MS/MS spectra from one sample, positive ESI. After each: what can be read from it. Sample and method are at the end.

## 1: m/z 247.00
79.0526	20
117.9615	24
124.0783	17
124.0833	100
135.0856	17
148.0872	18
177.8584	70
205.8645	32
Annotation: Reads as inorganic or metal-containing ion. A better scan would help confirm this. Estimated probability 0.78. Retention 17.0 min.

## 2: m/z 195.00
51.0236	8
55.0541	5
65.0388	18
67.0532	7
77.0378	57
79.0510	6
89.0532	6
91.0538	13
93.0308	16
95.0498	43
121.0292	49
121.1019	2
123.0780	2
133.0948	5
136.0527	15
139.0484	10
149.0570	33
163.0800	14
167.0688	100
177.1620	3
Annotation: Unknown. Retention 17.0 min.

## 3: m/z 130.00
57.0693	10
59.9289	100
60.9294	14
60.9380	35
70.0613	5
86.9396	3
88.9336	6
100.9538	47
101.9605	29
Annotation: Reads as inorganic or metal-containing ion. Estimated probability 0.80. Retention 17.0 min.

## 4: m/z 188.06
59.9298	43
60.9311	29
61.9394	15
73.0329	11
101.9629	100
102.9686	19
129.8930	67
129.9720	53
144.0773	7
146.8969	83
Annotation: Reads as inorganic or metal-containing ion. Estimated probability 0.80. Retention 17.0 min.

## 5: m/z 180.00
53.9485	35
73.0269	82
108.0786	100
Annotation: Reads as inorganic or metal-containing ion. A better scan would help confirm this. Estimated probability 0.78. The spectrum may be mixed. Retention 17.0 min.

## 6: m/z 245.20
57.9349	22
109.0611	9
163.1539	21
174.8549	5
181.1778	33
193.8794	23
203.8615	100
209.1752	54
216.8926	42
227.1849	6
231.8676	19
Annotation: Reads as inorganic or metal-containing ion. A better scan would help confirm this. Estimated probability 0.78. Retention 17.0 min.

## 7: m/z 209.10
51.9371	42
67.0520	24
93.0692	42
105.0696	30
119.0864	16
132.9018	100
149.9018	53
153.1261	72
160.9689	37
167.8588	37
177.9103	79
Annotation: Reads as inorganic or metal-containing ion. A better scan would help confirm this. Estimated probability 0.78. Retention 17.0 min.

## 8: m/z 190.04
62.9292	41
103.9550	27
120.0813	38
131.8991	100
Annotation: Reads as inorganic or metal-containing ion. A better scan would help confirm this. Estimated probability 0.78. Retention 17.0 min.

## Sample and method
Species: Mus musculus
Mass spectrometer: ABI Sciex 5600 TripleTOF
Material: serum
Treatment: PCB126
Genotype: wild type
This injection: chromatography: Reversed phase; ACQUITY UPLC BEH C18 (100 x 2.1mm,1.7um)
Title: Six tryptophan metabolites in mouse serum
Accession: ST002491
